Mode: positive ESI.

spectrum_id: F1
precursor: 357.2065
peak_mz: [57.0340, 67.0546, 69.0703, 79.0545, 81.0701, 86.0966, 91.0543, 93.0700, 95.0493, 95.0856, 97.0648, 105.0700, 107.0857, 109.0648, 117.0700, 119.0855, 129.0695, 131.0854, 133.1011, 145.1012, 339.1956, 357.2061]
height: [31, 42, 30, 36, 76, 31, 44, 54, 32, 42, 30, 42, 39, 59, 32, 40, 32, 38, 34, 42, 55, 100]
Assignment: Mass differences fit H2O to 339.1956. Small ions: 129.0695 C10H9+, 119.0855 C9H11+, 117.0700 C9H9+, 109.0648 C7H9O+, 107.0857 C8H11+, 105.0700 C8H9+, 97.0648 C6H9O+, 95.0856 C7H11+, 95.0493 C6H7O+, 93.0700 C7H9+, 91.0543 C7H7+, 86.0966 C5H12N+, 81.0701 C6H9+, 79.0545 C6H7+, 69.0703 C5H9+, 67.0546 C5H7+, 57.0340 C3H5O+. Eluted at 4.0 min.

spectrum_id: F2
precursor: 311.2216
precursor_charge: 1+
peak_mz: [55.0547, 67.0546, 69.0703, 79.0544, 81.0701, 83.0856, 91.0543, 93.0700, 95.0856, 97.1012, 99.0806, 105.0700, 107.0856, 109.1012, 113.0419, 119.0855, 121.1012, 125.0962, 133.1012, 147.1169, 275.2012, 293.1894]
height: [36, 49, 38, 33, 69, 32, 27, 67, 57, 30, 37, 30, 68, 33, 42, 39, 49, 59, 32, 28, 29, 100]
assignment: ["C4H7+", "C5H7+", "C5H9+", "C6H7+", "C6H9+", "C6H11+", "C7H7+", "C7H9+", "C7H11+", "C7H13+", "C6H11O+", "C8H9+", "C8H11+", "C8H13+", null, "C9H11+", null, "C8H13O+", null, null, "C18H27O2+", null]
Assignment: Ion formula C18H31O4+; adduct and structure open. Class: Fatty Acyls. Eluted at 4.2 min.

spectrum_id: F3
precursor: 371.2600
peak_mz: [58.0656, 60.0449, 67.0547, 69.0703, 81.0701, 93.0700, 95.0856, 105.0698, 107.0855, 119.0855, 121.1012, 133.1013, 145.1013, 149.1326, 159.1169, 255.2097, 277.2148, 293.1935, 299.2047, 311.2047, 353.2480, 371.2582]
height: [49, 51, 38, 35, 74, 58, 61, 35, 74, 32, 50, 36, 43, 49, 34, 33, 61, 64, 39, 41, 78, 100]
assignment: [null, null, "C5H7+", "C5H9+", "C6H9+", "C7H9+", "C7H11+", "C8H9+", "C8H11+", "C9H11+", null, null, null, "C11H17+", null, null, null, null, null, null, "C24H33O2+", "C24H35O3+ precursor"]
Assignment: C24H35O3+; most likely C24H38O5 as [M+H-2H2O]+. No structure assigned. Class: Steroids and steroid derivatives. A better scan would help confirm this. Eluted at 4.2 min.

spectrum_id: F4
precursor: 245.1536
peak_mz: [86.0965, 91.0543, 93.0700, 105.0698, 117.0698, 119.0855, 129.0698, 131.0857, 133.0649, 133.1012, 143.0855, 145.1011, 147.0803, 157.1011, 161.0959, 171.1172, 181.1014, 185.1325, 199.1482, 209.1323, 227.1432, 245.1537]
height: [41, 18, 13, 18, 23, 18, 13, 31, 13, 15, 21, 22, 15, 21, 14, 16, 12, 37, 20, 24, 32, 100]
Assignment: Mass differences fit H2O to 227.1432, 2 H2O to 209.1323, CH2O2 to 199.1482, C2H4O2 to 185.1325. Small ions: 171.1172 C13H15+, 157.1011 C12H13+, 143.0855 C11H11+, 129.0698 C10H9+, 119.0855 C9H11+, 117.0698 C9H9+, 105.0698 C8H9+, 93.0700 C7H9+, 91.0543 C7H7+, 86.0965 C5H12N+. Eluted at 4.1 min.

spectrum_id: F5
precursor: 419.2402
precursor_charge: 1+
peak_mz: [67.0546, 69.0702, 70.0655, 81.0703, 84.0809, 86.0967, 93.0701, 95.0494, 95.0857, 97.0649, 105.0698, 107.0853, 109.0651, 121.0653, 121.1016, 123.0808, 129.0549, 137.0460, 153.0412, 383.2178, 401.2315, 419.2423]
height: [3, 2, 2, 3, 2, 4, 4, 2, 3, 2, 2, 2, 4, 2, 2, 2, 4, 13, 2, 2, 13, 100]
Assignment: Formula candidates: C20H31N6O4+ (100% of fragment height). If right, neutral C20H30N6O4, [M+H]+. Assuming C20H31N6O4+: main product ions: 401.2315 C20H29N6O3+, 383.2178 C20H27N6O2+, 153.0412 C5H5N4O2+, 137.0460 C5H5N4O+, 129.0549 C6H9O3+, 123.0808 C8H11O+, 121.0653 C8H9O+, 109.0651 C7H9O+, 107.0853 C8H11+, 105.0698 C8H9+, 97.0649 C6H9O+, 95.0857 C7H11+, 95.0494 C6H7O+, 93.0701 C7H9+, 86.0967 C5H12N+, 84.0809 C5H10N+, 81.0703 C6H9+, 70.0655 C4H8N+, 69.0702 C5H9+, 67.0546 C5H7+. Eluted at 4.1 min.

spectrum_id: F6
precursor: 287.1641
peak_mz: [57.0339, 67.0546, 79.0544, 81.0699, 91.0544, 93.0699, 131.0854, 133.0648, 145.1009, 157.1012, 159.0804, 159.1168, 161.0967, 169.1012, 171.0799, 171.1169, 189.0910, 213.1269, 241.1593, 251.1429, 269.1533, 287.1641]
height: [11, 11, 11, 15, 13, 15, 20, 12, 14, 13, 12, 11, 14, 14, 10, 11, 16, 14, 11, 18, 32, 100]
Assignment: Mass differences fit H2O to 269.1533, 2 H2O to 251.1429, CH2O2 to 241.1593. Small ions: 171.1169 C13H15+, 169.1012 C13H13+, 157.1012 C12H13+, 93.0699 C7H9+, 91.0544 C7H7+, 81.0699 C6H9+, 79.0544 C6H7+, 67.0546 C5H7+, 57.0339 C3H5O+. Eluted at 3.9 min.

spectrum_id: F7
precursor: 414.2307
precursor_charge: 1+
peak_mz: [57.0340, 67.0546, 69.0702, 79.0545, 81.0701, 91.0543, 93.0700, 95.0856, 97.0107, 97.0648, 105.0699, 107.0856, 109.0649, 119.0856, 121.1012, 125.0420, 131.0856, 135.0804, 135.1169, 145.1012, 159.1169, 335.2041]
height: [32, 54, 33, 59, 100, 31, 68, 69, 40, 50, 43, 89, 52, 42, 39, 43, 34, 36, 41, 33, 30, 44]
assignment: ["C3H5O+", "C5H7+", "C5H9+", "C6H7+", "C6H9+", "C7H7+", "C7H9+", "C7H11+", "C5H5S+", "C6H9O+", "C8H9+", "C8H11+", "C7H9O+", "C9H11+", null, "C7H9S+", null, "C9H11O+", null, null, null, "C20H31O2S+"]
Assignment: Ion formula probably C21H36NO5S+. Eluted at 4.1 min.

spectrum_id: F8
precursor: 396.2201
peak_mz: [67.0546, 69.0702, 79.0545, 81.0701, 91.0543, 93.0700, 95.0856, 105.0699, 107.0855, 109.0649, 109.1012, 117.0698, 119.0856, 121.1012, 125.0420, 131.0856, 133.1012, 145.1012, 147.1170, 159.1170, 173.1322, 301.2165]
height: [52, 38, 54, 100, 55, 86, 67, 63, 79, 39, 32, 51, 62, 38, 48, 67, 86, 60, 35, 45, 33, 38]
assignment: ["C5H7+", "C5H9+", "C6H7+", "C6H9+", "C7H7+", "C7H9+", "C7H11+", "C8H9+", "C8H11+", "C7H9O+", "C8H13+", "C9H9+", "C9H11+", null, "C7H9S+", null, null, null, null, null, "C13H17+", "C20H29O2+"]
Assignment: Ion formula probably C21H34NO4S+. Eluted at 4.3 min.

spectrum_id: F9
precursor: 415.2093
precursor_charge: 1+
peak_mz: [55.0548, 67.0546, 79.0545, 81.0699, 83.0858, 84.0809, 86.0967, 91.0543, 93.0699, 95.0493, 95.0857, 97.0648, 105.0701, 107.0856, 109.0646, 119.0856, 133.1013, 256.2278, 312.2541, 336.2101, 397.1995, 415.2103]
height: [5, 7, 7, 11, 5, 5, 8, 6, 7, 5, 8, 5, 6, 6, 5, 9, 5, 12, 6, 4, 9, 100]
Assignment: Mass differences fit H2O to 397.1995. Small ions: 119.0856 C9H11+, 109.0646 C7H9O+, 107.0856 C8H11+, 105.0701 C8H9+, 97.0648 C6H9O+, 95.0857 C7H11+, 95.0493 C6H7O+, 93.0699 C7H9+, 91.0543 C7H7+, 86.0967 C5H12N+, 84.0809 C5H10N+, 83.0858 C6H11+, 81.0699 C6H9+, 79.0545 C6H7+, 67.0546 C5H7+, 55.0548 C4H7+. Formula candidates: C19H31N2O8+ (90% of fragment height). Eluted at 3.9 min.

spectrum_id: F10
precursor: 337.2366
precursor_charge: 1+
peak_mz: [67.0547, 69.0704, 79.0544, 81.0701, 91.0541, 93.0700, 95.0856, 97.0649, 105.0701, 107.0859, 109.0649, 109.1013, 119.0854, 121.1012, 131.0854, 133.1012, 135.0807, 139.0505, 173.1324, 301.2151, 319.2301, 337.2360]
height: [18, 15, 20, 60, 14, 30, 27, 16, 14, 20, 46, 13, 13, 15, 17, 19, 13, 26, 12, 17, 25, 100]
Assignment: Mass differences fit 2 H2O to 301.2151. Small ions: 173.1324 C13H17+, 135.0807 C9H11O+, 119.0854 C9H11+, 109.1013 C8H13+, 109.0649 C7H9O+, 107.0859 C8H11+, 105.0701 C8H9+, 97.0649 C6H9O+, 95.0856 C7H11+, 93.0700 C7H9+, 91.0541 C7H7+, 81.0701 C6H9+, 79.0544 C6H7+, 69.0704 C5H9+, 67.0547 C5H7+. Eluted at 4.0 min.

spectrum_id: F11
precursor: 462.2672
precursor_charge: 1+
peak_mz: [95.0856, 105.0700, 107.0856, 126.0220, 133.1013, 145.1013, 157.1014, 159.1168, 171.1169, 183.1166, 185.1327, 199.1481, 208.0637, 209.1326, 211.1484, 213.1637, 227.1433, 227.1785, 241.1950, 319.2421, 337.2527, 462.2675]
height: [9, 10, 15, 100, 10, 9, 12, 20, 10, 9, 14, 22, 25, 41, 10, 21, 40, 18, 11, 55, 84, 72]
assignment: ["C7H11+", "C8H9+", "C8H11+", "C2H8NO3S+", null, null, "C12H13+", null, "C13H15+", "C14H15+", "C14H17+", "C15H19+", "C7H14NO4S+", "C16H17+", "C16H19+", "C16H21+", "C16H19O+", null, "C18H25+", "C24H31+", "C24H33O+", "C26H40NO4S+ precursor"]
Assignment: Ion formula probably C26H40NO4S+. Eluted at 4.2 min.

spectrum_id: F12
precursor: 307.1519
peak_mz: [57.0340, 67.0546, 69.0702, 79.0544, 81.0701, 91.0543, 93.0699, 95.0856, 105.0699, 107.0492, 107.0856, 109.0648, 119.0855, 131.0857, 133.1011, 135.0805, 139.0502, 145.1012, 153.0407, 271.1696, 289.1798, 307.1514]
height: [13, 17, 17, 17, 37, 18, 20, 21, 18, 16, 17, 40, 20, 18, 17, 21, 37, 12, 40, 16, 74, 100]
assignment: ["C3H5O+", "C5H7+", "C5H9+", "C6H7+", "C6H9+", "C7H7+", "C7H9+", "C7H11+", "C8H9+", "C7H7O+", "C8H11+", "C7H9O+", "C9H11+", null, null, "C9H11O+", null, null, null, null, null, "C15H24NaO5+ precursor"]
Assignment: Ion formula probably C15H24NaO5+. Eluted at 4.3 min.

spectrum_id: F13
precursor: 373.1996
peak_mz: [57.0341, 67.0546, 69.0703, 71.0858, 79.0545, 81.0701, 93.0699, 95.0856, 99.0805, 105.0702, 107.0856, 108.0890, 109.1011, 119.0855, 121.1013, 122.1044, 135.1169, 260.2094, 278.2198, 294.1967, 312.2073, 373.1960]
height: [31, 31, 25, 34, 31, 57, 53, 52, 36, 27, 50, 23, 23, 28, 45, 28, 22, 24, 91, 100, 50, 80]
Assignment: Small ions: 119.0855 C9H11+, 109.1011 C8H13+, 107.0856 C8H11+, 105.0702 C8H9+, 99.0805 C6H11O+, 95.0856 C7H11+, 93.0699 C7H9+, 81.0701 C6H9+, 79.0545 C6H7+, 71.0858 C5H11+, 69.0703 C5H9+, 67.0546 C5H7+, 57.0341 C3H5O+. Eluted at 4.1 min.

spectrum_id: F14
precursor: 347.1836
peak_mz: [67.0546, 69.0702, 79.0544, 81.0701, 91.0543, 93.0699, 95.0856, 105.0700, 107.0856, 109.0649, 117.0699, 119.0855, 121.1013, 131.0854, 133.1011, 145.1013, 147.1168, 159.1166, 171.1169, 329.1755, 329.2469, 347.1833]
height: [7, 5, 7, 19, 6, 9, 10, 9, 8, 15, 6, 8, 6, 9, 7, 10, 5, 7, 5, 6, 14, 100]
assignment: ["C5H7+", "C5H9+", "C6H7+", "C6H9+", "C7H7+", "C7H9+", "C7H11+", "C8H9+", "C8H11+", "C7H9O+", "C9H9+", "C9H11+", null, null, null, null, null, null, "C13H15+", null, null, "C18H28NaO5+ precursor"]
Assignment: C18H28NaO5+; most likely C18H28O5 as [M+Na]+. No structure assigned. Eluted at 4.3 min.

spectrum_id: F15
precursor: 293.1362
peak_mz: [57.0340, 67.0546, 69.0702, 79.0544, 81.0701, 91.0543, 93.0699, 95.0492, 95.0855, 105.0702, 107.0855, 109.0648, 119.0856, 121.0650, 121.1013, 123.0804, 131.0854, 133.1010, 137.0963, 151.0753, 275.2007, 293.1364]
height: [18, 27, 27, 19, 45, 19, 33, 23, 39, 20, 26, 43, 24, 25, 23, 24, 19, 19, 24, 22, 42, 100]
assignment: ["C3H5O+", "C5H7+", "C5H9+", "C6H7+", "C6H9+", "C7H7+", "C7H9+", "C6H7O+", "C7H11+", "C8H9+", "C8H11+", "C7H9O+", "C9H11+", "C8H9O+", null, "C8H11O+", null, null, "C9H13O+", "C9H11O2+", null, "C14H22NaO5+ precursor"]
Assignment: Ion formula probably C14H22NaO5+. Eluted at 4.1 min.

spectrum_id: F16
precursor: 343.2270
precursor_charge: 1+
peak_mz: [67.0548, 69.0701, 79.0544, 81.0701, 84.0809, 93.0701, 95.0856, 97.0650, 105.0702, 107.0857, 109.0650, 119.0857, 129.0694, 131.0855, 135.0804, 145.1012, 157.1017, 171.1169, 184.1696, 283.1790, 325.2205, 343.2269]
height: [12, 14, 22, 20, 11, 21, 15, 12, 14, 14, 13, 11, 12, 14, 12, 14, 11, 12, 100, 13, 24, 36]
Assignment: Small ions: 171.1169 C13H15+, 157.1017 C12H13+, 135.0804 C9H11O+, 129.0694 C10H9+, 119.0857 C9H11+, 109.0650 C7H9O+, 107.0857 C8H11+, 105.0702 C8H9+, 97.0650 C6H9O+, 95.0856 C7H11+, 93.0701 C7H9+, 84.0809 C5H10N+, 81.0701 C6H9+, 79.0544 C6H7+, 69.0701 C5H9+, 67.0548 C5H7+. Eluted at 4.0 min.

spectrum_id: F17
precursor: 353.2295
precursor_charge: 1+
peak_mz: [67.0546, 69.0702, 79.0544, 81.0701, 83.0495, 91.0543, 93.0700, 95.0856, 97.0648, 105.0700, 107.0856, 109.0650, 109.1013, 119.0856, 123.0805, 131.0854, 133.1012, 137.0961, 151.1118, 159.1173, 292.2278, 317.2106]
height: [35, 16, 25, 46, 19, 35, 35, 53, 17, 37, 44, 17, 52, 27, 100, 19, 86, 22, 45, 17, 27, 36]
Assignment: Small ions: 151.1118 C10H15O+, 137.0961 C9H13O+, 123.0805 C8H11O+, 119.0856 C9H11+, 109.1013 C8H13+, 109.0650 C7H9O+, 107.0856 C8H11+, 105.0700 C8H9+, 97.0648 C6H9O+, 95.0856 C7H11+, 93.0700 C7H9+, 91.0543 C7H7+, 83.0495 C5H7O+, 81.0701 C6H9+, 79.0544 C6H7+, 69.0702 C5H9+, 67.0546 C5H7+. Eluted at 4.0 min.

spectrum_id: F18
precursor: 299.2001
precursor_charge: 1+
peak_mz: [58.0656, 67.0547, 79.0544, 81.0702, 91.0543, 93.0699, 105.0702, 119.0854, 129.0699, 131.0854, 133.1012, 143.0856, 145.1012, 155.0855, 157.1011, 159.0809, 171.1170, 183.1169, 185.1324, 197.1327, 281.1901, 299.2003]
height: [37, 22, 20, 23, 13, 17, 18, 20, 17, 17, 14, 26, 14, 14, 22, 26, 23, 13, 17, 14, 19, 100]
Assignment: Mass differences fit H2O to 281.1901. Small ions: 171.1170 C13H15+, 157.1011 C12H13+, 155.0855 C12H11+, 143.0856 C11H11+, 129.0699 C10H9+, 119.0854 C9H11+, 105.0702 C8H9+, 93.0699 C7H9+, 91.0543 C7H7+, 81.0702 C6H9+, 79.0544 C6H7+, 67.0547 C5H7+, 58.0656 C3H8N+. Eluted at 3.9 min.

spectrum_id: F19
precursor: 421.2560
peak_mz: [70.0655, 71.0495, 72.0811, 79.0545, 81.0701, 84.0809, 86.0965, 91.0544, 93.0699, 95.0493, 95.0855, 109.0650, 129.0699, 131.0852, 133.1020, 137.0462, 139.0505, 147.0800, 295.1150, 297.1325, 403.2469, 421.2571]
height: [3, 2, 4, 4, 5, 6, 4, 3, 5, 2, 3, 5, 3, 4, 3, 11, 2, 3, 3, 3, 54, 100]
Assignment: Small ions: 129.0699 C10H9+, 109.0650 C7H9O+, 95.0855 C7H11+, 93.0699 C7H9+, 86.0965 C5H12N+, 84.0809 C5H10N+, 81.0701 C6H9+, 79.0545 C6H7+, 72.0811 C4H10N+, 70.0655 C4H8N+. Eluted at 4.1 min.

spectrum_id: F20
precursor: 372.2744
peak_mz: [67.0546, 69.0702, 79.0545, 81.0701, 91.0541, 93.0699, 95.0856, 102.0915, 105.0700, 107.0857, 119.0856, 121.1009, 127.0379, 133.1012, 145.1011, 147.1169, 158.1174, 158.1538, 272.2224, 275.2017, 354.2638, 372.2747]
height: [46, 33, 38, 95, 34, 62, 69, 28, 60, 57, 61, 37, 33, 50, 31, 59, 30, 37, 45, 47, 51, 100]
assignment: ["C5H7+", "C5H9+", "C6H7+", "C6H9+", "C7H7+", "C7H9+", "C7H11+", "C5H12NO+", "C8H9+", "C8H11+", "C9H11+", null, null, null, null, null, "C8H16NO2+", "C9H20NO+", "C15H30NO3+", "C18H27O2+", "C20H36NO4+", "C20H38NO5+ precursor"]
Assignment: Ion formula probably C20H38NO5+. A better scan would help confirm this. Eluted at 4.0 min.

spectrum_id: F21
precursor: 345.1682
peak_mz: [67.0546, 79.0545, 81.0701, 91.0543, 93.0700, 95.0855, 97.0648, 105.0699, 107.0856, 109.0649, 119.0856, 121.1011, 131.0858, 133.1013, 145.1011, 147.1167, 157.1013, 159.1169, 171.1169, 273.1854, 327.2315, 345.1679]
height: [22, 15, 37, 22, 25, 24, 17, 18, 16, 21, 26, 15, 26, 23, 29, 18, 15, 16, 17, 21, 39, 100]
assignment: ["C5H7+", "C6H7+", "C6H9+", "C7H7+", "C7H9+", "C7H11+", "C6H9O+", "C8H9+", "C8H11+", "C7H9O+", "C9H11+", null, null, null, null, null, "C12H13+", null, "C13H15+", "C18H25O2+", null, "C20H25O5+ precursor"]
Assignment: Ion formula probably C20H25O5+. A better scan would help confirm this. Eluted at 4.1 min.

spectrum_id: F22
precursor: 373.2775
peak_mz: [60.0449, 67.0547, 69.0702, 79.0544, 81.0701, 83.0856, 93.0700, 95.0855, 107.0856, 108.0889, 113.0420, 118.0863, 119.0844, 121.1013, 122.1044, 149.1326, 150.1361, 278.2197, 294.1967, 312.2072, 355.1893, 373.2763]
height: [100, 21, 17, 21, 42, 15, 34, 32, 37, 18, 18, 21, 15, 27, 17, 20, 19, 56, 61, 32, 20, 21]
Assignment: Ion formula probably C20H38NO5+. The selected precursor is its M+1 isotope peak. Eluted at 4.2 min.

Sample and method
Source given for the study: environmental samples
Instrument: Q Exactive
Method: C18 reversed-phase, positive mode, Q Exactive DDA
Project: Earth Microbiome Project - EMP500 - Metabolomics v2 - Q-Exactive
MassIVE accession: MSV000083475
